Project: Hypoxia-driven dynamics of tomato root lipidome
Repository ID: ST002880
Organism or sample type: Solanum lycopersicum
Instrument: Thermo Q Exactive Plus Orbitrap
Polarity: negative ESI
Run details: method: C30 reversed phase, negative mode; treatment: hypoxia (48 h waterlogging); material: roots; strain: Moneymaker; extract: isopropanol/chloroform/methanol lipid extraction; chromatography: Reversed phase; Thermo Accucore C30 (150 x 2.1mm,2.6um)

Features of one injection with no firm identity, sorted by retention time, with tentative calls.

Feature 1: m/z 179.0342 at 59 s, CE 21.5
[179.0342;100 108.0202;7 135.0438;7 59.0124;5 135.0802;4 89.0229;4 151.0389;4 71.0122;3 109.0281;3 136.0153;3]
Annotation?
Ion C9H7O4-, likely [M-H]- of C9H8O4; structure open.

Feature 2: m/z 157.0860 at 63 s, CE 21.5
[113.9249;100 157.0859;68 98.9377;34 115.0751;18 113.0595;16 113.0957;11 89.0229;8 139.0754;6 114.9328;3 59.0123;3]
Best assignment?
Likely inorganic or metal-containing ion. (p = 0.80)

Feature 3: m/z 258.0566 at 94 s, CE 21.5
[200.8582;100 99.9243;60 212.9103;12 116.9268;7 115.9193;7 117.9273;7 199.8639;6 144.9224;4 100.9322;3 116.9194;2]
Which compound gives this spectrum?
Likely inorganic or metal-containing ion. (p = 0.80) The spectrum may be mixed.

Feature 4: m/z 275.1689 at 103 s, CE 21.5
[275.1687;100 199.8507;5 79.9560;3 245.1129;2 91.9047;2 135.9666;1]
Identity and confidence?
Tentative composition C14H27O3S-. Another ion of the same compound would help confirm this.

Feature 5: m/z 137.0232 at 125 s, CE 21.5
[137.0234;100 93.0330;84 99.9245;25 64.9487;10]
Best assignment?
Likely inorganic or metal-containing ion. A better scan would help confirm this. (p = 0.78) The spectrum may be mixed.

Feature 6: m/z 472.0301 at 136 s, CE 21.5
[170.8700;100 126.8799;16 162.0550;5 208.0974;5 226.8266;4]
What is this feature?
Likely inorganic or metal-containing ion. (p = 0.65)

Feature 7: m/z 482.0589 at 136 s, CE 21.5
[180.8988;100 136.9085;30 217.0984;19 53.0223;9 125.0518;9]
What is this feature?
Likely inorganic or metal-containing ion. (p = 0.65)

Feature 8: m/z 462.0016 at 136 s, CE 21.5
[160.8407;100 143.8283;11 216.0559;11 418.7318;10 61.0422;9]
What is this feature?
Likely inorganic or metal-containing ion. (p = 0.65)

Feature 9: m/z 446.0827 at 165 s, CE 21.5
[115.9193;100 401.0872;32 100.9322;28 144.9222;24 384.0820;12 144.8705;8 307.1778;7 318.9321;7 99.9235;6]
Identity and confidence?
Likely inorganic or metal-containing ion. (p = 0.80)

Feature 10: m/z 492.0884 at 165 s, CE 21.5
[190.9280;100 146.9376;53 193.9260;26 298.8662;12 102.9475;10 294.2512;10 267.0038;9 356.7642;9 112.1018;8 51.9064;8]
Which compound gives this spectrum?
Likely inorganic or metal-containing ion. (p = 0.65)

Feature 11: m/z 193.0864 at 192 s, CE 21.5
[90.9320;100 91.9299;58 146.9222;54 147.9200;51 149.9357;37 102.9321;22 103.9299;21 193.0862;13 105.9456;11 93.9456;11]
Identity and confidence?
Likely inorganic or metal-containing ion. (p = 0.80) The spectrum may be mixed.

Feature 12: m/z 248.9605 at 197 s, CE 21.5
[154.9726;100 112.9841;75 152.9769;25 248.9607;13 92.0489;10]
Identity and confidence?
Likely inorganic or metal-containing ion. (p = 0.80)

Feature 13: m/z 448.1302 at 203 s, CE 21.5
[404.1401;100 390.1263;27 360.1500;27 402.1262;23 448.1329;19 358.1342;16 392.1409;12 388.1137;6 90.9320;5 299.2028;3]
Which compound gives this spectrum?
Tentative composition C27H18N3O4-. (p = 0.51).
Assigned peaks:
  358.1342 = C25H16N3- loss of C2H2O4
  360.1500 = C25H18N3- loss of C2O4
  392.1409 = C25H18N3O2- loss of C2O2
  404.1401 = C26H18N3O2- loss of CO2
  448.1329 = precursor

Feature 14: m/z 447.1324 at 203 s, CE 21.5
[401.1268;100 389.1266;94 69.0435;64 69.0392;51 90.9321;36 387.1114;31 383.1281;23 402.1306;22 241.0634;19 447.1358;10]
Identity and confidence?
Neutral losses: CH2O2 to 401.1268, C2H4O2 to 387.1114. No confident formula. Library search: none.

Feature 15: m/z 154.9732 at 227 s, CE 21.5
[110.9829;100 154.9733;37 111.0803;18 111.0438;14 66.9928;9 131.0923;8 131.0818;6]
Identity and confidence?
Likely inorganic or metal-containing ion. (p = 0.80)

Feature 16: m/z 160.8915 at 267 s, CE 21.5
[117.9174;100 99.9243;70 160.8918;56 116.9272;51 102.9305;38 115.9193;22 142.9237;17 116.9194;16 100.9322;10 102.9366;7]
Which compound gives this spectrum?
Likely inorganic or metal-containing ion. (p = 0.80) The spectrum may be mixed.

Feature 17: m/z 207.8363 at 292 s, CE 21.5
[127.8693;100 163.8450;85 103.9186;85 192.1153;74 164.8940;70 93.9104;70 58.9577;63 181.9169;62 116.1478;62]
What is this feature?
Likely inorganic or metal-containing ion. (p = 0.65)

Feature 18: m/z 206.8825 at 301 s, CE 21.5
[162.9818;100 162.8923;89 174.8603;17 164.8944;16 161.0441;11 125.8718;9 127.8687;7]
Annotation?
Likely inorganic or metal-containing ion. (p = 0.80) The spectrum may be mixed.

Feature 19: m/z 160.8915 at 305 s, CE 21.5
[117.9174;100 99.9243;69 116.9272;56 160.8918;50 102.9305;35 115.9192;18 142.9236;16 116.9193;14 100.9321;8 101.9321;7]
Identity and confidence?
Likely inorganic or metal-containing ion. (p = 0.80) The spectrum may be mixed.

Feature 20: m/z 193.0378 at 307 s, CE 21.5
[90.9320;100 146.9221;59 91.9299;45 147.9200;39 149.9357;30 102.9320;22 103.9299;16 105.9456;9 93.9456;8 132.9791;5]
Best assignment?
Likely inorganic or metal-containing ion. (p = 0.80) The spectrum may be mixed.

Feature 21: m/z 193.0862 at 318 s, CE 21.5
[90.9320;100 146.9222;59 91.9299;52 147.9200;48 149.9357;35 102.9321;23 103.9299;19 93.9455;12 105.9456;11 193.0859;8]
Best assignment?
Likely inorganic or metal-containing ion. (p = 0.80) The spectrum may be mixed.

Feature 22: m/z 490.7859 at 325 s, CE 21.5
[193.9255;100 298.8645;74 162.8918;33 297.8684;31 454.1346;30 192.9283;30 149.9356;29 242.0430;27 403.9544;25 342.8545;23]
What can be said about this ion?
Likely inorganic or metal-containing ion. (p = 0.80)

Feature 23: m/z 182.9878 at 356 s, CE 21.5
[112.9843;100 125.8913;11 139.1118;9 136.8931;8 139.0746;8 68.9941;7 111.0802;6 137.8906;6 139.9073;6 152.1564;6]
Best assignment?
Likely inorganic or metal-containing ion. (p = 0.80)

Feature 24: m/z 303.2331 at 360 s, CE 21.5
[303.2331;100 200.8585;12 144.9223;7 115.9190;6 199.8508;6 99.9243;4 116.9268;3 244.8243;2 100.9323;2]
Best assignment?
Tentative composition C20H31O2-. The spectrum may be mixed.

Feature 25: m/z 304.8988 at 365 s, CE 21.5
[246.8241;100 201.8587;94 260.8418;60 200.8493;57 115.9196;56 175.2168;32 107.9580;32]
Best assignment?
Likely inorganic or metal-containing ion. (p = 0.80)

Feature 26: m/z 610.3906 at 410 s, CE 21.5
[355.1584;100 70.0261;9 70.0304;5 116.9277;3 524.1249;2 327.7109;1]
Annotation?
Ranked ion formulas (unconfirmed): C40H52NO4- (score 0.38, explains 52%). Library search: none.

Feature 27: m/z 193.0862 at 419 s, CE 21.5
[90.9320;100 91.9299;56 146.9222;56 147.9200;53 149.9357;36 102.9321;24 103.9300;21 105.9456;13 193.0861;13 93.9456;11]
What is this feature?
Likely inorganic or metal-containing ion. (p = 0.80) The spectrum may be mixed.

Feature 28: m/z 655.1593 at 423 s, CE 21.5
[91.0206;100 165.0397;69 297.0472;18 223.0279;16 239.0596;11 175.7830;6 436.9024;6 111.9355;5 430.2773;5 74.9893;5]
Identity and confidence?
No confident formula. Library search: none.

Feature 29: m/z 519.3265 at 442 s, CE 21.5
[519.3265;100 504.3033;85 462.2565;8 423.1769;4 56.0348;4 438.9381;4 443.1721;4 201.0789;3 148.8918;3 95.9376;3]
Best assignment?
Ranked ion formulas (unconfirmed): C37H43O2- (score 0.45, explains 48%). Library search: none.

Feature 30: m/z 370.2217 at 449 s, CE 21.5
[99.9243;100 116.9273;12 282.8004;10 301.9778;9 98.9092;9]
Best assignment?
Tentative composition C22H29N2O3-. The selected precursor is its M+1 isotope peak.
